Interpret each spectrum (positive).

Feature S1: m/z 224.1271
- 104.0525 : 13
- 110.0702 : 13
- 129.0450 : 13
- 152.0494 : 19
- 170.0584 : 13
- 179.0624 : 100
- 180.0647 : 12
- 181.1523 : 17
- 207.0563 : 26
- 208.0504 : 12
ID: Formula: undetermined. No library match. RT 283 s.

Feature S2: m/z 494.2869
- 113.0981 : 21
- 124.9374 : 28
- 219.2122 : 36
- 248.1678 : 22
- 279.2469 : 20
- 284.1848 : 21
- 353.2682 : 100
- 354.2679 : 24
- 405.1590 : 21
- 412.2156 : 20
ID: Tentatively the lipid PE 18:1 (C23H44NO8P, [M+H]+). RT 393 s.

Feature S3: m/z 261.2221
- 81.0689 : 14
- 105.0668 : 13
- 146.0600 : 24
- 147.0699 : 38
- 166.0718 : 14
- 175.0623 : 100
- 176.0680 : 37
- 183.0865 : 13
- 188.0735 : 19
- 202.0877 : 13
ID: Formula: undetermined. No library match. RT 415 s.

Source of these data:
Species named by the depositors: Homo sapiens
MS platform: maXis
Preparation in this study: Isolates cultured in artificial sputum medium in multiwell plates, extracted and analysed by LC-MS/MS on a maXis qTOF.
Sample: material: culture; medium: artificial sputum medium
Study: CF Strains ASM Media
Accession: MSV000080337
